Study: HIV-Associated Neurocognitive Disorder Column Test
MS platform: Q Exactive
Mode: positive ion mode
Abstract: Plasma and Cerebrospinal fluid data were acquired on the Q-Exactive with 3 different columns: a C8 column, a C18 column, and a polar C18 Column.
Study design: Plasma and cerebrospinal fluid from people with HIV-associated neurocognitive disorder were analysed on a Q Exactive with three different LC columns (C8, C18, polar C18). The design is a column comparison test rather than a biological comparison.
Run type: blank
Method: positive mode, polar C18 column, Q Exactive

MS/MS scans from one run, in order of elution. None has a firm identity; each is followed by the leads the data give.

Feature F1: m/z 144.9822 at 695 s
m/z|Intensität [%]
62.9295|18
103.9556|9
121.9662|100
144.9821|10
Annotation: Likely inorganic or metal-containing ion.

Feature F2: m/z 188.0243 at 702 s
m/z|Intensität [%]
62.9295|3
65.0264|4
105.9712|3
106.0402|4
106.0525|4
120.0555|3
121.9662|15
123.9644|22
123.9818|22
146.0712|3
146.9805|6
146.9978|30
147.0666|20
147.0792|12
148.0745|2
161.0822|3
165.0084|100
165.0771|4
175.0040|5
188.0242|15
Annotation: Reads as iron adduct ion (FeC5H12N2O2+).

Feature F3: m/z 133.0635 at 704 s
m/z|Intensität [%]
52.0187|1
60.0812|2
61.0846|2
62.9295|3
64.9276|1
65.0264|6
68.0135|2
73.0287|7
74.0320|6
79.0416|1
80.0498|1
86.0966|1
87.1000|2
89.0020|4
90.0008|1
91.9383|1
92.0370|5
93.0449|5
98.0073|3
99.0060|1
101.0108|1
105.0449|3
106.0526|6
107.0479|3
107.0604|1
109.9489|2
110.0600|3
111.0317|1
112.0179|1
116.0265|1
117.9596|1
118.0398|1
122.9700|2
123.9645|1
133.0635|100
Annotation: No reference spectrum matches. No confident formula. Losses from the precursor: HCN to 106.0526.

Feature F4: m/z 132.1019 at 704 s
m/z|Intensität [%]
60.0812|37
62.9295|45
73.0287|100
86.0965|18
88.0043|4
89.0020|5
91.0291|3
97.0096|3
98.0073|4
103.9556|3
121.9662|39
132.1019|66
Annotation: Ion C6H14NO2+, likely [M]+ of C6H14NO2; structure open.
Candidates, with the chance of each: 2-formyloxyethyl(trimethyl)azanium, C[N+](C)(C)CCOC=O as [M]+ (44%); Beta-alanine betaine, C[N+](C)(C)CCC(=O)[O-] as [M+H]+ (11%); other (45%)
Peaks: 132.1019 C6H14NO2+ precursor; 86.0965 C5H12N+ (loss of CH2O2); 73.0287 C3H5O2+ (loss of C3H9N); 60.0812 C3H10N+ (loss of C3H4O2)

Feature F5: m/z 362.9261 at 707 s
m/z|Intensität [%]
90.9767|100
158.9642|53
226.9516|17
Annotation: Likely inorganic or metal-containing ion.

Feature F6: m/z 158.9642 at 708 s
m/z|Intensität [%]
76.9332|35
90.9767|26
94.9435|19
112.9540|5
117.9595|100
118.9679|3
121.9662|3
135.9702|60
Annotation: Likely inorganic or metal-containing ion.

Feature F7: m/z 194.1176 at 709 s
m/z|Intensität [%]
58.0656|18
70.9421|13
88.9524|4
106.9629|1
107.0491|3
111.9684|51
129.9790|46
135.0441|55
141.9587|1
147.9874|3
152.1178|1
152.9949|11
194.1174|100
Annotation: Composition C11H16NO2+; not identified further. This scan alone may not settle the call.

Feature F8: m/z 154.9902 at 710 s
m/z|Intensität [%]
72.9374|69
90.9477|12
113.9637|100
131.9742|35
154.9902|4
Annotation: Likely inorganic or metal-containing ion.

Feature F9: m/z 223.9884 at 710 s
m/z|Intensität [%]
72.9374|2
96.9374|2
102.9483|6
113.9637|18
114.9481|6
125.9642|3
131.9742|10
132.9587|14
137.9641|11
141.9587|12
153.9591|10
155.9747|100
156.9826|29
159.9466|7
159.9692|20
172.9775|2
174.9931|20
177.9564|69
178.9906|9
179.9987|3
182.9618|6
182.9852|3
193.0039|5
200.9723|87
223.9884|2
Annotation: Likely inorganic or metal-containing ion.

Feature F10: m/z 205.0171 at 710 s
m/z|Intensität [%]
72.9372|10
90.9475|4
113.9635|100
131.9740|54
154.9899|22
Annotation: Likely inorganic or metal-containing ion.

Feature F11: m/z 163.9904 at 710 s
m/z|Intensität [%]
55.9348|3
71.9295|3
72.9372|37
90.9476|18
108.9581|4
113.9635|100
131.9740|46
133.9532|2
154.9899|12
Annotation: Likely inorganic or metal-containing ion.

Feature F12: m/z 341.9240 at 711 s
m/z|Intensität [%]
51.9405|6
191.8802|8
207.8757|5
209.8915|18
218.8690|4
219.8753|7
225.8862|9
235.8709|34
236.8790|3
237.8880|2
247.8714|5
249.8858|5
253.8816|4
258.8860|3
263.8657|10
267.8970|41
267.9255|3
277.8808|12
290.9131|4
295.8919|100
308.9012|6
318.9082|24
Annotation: Likely inorganic or metal-containing ion.

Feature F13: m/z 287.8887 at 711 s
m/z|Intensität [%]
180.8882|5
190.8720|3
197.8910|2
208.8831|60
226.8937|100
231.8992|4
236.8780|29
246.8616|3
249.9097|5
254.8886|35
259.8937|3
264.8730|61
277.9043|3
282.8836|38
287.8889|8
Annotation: Likely inorganic or metal-containing ion.

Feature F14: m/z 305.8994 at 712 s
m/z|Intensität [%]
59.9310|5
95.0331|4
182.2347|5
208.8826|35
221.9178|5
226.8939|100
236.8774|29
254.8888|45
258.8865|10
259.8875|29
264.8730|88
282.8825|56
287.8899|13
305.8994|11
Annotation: Likely inorganic or metal-containing ion.

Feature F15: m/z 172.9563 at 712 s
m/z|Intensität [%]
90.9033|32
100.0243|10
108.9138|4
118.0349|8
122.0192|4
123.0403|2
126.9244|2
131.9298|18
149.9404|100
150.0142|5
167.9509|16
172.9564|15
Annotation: Likely inorganic or metal-containing ion.

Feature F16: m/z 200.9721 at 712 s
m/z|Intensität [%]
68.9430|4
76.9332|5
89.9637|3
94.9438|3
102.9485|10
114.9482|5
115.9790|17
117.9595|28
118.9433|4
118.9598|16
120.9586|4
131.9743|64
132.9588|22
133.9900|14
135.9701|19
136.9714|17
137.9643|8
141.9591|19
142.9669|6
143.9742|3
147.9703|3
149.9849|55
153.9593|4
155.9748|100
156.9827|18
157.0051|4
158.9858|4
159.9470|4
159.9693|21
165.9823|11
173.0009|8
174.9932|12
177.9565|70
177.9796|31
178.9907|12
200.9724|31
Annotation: Likely inorganic or metal-containing ion.
